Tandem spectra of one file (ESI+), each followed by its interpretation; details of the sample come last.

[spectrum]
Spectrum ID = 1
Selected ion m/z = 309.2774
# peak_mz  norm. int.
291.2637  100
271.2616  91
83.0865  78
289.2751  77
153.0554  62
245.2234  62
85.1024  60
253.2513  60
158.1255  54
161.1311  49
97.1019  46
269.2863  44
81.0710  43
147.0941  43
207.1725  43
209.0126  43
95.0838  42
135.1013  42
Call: Composition C20H37O2+; not identified further. RT 10.5 min.

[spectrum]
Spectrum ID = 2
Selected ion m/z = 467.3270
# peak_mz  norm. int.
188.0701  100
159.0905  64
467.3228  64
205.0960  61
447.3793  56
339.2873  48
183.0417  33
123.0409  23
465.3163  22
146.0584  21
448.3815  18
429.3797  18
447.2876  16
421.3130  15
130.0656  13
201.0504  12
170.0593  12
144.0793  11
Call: A weak lead: FA 18:2 amide of tryptophan, C29H42N2O3, [M+H]+. Estimated probability 0.58. RT 9.2 min.
Peak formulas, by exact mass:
- 144.0793: C10H10N+
- 146.0584: C9H8NO+
- 159.0905: C10H11N2+
- 170.0593: C11H8NO+
- 188.0701: C11H10NO2+
- 205.0960: C11H13N2O2+
- 339.2873: C21H39O3+
- 467.3228: C29H43N2O3+ precursor

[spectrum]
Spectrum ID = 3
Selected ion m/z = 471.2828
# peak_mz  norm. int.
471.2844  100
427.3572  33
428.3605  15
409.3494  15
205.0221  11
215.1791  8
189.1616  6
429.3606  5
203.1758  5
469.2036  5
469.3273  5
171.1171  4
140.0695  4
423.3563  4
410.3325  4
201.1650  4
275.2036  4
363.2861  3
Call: Best ion formula, uncertain: C27H39N2O5+. A better scan would help confirm this. RT 9.6 min.

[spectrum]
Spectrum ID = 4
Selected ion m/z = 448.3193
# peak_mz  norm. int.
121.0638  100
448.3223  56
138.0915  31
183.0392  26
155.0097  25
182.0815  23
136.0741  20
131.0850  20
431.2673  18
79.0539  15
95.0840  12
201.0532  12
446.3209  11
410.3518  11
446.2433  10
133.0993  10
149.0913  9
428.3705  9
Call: Low-mass fragments fit 149.0913 C5H13N2O3+, 131.0850 C10H11+, 79.0539 C6H7+. RT 9.1 min.

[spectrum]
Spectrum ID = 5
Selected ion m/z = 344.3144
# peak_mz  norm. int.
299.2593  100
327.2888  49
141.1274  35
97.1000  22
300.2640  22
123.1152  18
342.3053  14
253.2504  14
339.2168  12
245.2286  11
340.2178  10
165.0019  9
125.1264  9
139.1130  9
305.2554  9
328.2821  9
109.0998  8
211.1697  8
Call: Best ion formula, uncertain: C20H42NO3+. RT 10.3 min.

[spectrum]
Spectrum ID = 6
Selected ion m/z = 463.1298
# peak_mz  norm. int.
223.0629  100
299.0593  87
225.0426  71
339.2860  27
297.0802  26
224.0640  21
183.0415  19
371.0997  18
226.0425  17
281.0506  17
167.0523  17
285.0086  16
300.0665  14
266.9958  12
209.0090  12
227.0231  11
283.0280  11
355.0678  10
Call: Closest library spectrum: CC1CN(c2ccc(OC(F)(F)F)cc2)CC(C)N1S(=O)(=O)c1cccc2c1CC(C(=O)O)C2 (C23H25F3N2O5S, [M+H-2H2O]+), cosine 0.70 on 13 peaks; too weak to name it. RT 9.1 min.

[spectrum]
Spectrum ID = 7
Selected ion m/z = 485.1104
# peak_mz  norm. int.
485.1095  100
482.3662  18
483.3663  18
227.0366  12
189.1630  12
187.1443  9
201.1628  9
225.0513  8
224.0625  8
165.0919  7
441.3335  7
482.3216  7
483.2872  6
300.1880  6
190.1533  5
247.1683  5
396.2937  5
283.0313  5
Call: Composition C23H21F3N2NaO3S+; not identified further. This ion alone may not settle the call. RT 9.1 min.

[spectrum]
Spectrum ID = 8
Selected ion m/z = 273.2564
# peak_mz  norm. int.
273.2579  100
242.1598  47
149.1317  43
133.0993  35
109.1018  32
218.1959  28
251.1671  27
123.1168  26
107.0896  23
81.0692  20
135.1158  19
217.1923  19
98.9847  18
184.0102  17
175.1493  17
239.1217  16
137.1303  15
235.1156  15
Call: Best ion formula, uncertain: C20H33+. Some main peaks are unassigned, so the spectrum may be mixed. RT 9.8 min.

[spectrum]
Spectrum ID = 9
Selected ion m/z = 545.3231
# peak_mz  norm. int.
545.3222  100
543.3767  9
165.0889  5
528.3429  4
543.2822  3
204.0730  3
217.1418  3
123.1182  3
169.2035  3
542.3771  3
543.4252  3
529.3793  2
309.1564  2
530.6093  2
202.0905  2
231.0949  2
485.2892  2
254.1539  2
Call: No annotation. RT 10.7 min.

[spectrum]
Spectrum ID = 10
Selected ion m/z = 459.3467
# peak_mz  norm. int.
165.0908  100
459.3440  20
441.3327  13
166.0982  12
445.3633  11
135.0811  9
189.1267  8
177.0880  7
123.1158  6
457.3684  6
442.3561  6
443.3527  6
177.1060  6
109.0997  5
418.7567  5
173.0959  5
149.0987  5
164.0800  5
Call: Ion C29H47O4+, likely [M+H]+ of C29H46O4; structure open. Estimated probability 0.80. RT 10.5 min.
Peak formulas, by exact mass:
- 109.0997: C8H13+
- 123.1158: C9H15+
- 165.0908: C10H13O2+
- 166.0982: C10H14O2+•
- 173.0959: C12H13O+
- 189.1267: C13H17O+
- 441.3327: C29H45O3+ (H2O lost)
- 459.3440: C29H47O4+ precursor

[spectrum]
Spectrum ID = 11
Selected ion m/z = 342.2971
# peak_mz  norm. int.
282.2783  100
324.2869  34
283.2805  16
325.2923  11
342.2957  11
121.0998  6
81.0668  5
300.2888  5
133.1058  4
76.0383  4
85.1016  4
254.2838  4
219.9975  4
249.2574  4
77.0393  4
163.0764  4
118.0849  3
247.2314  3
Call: Precursor loses H2O to 324.2869. Low-mass fragments fit 121.0998 C9H13+. RT 9.0 min.

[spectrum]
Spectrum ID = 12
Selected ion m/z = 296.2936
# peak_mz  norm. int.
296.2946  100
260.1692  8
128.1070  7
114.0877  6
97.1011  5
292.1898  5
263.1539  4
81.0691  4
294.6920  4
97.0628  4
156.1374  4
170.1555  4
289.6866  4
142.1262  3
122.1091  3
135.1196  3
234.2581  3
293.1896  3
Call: Best ion formula, uncertain: C19H38NO+. A better scan would help confirm this. RT 9.7 min.

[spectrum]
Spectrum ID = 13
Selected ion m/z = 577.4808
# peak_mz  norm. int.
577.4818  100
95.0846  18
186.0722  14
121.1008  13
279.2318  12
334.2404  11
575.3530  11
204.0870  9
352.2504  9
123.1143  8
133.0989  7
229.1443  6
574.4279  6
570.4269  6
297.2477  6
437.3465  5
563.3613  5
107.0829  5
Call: Best ion formula, uncertain: C36H65O5+. RT 10.6 min.

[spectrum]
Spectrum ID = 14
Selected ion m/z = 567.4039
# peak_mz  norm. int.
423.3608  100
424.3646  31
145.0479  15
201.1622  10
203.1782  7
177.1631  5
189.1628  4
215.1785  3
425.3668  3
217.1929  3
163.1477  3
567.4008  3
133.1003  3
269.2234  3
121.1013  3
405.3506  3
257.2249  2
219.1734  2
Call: Best ion formula, uncertain: C36H55O5+. Class: Prenol lipids. Estimated probability 0.88. RT 9.0 min.
Peak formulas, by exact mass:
- 145.0479: C6H9O4+
- 177.1631: C13H21+
- 201.1622: C15H21+
- 203.1782: C15H23+
- 423.3608: C30H47O+
- 567.4008: C36H55O5+ precursor
Ranked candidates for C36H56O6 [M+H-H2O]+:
- CC1=C(O)C(=O)CC(OC2CC(C)(C)CC3C4=CCC5C6(C)CCC(O)C(C)(CO)C6CCC5(C)C4(C)CCC23C)O1, p=14%
- something else, p=86%

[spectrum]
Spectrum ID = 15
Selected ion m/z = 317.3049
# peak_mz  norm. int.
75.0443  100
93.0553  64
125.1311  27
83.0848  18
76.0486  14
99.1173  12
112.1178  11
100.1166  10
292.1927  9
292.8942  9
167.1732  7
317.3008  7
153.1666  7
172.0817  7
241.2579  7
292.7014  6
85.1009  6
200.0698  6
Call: Low-mass fragments fit 85.1009 C6H13+, 83.0848 C6H11+, 75.0443 C3H7O2+. RT 9.9 min.

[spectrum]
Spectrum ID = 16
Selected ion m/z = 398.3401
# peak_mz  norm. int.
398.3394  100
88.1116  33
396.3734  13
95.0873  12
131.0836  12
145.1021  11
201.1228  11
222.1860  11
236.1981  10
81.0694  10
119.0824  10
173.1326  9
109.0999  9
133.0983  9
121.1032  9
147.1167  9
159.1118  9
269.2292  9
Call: Composition C27H44NO+; not identified further. RT 10.4 min.

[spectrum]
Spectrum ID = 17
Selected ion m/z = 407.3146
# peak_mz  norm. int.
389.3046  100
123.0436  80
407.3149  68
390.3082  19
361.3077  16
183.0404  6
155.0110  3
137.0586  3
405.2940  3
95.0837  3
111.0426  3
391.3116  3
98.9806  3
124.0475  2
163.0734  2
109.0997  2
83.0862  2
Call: Best ion formula, uncertain: C25H43O4+. A better scan would help confirm this. Estimated probability 0.88. RT 8.9 min.
Peak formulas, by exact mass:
- 123.0436: C7H7O2+
- 361.3077: C24H41O2+ (CH2O2 lost)
- 389.3046: C25H41O3+ (H2O lost)
- 407.3149: C25H43O4+ precursor

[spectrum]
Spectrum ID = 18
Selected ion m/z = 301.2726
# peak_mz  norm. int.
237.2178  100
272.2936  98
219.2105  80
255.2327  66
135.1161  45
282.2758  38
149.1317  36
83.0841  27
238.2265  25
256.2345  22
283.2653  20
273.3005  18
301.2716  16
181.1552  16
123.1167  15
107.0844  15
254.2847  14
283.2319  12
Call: Composition C18H37O3+; not identified further. RT 9.0 min.

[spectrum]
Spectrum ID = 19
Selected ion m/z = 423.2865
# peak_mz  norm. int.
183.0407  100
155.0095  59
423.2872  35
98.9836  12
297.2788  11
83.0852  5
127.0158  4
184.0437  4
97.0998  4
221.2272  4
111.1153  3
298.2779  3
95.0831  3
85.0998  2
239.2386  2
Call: Formula candidates: C21H44O6P+ (54% of fragment height). RT 9.3 min.

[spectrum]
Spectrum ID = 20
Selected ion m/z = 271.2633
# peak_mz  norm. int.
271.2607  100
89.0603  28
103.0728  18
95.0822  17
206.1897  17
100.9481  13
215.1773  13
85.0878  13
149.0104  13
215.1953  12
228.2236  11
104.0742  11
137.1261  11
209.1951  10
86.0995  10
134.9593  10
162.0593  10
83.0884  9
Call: Best ion formula, uncertain: C17H35O2+. A better scan would help confirm this. Some main peaks are unassigned, so the spectrum may be mixed. RT 10.5 min.

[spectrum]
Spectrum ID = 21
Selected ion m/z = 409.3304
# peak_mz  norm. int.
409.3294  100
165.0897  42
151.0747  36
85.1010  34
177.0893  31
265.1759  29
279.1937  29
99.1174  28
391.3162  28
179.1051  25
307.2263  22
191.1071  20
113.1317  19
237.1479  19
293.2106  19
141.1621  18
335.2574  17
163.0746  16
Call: Best ion formula, uncertain: C25H45O4+. A better scan would help confirm this. Estimated probability 0.78. RT 10.5 min.
Peak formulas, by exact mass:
- 85.1010: C6H13+
- 113.1317: C8H17+
- 141.1621: C10H21+
- 151.0747: C9H11O2+
- 163.0746: C10H11O2+
- 165.0897: C10H13O2+
- 177.0893: C11H13O2+
- 179.1051: C11H15O2+
- 237.1479: C14H21O3+
- 279.1937: C17H27O3+
- 293.2106: C18H29O3+
- 307.2263: C19H31O3+
- 335.2574: C21H35O3+ (C4H10O lost)
- 409.3294: C25H45O4+ precursor

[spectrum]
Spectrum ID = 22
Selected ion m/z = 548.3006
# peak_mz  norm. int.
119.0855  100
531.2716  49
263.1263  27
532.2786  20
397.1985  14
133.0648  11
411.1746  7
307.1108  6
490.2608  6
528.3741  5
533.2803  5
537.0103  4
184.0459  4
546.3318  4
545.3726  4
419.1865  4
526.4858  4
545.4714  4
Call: Precursor loses NH3 to 531.2716. Low-mass fragments fit 119.0855 C9H11+. RT 9.7 min.

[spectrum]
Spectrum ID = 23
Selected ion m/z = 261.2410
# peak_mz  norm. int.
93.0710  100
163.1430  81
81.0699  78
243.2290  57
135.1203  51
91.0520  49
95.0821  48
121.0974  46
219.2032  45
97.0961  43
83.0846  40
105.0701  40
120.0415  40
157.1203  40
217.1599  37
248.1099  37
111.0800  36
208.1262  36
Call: Precursor loses H2O to 243.2290. RT 9.3 min.

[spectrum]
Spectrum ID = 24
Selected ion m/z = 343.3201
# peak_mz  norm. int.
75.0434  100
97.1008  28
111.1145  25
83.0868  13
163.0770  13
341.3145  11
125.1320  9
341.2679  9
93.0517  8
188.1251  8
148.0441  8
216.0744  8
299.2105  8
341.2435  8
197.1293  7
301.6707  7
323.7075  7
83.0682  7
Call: A weak lead: MG O-18:1, C21H42O3, [M+H]+. Estimated probability 0.58. RT 9.2 min.
Peak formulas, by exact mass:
- 75.0434: C3H7O2+
- 97.1008: C7H13+
- 125.1320: C9H17+

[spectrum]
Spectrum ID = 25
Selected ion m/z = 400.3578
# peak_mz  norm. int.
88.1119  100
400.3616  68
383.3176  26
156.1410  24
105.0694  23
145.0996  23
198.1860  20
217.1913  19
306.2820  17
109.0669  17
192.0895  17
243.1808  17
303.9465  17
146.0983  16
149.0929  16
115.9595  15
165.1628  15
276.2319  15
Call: Low-mass fragments fit 165.1628 C12H21+, 105.0694 C8H9+, 88.1119 C5H14N+. Formula candidates: C27H46NO+ (31% of fragment height). RT 10.6 min.

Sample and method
Organism or sample type: Mus musculus
Instrument: maXis
Material: feces
Treatment: saline, Streptococcus
Project: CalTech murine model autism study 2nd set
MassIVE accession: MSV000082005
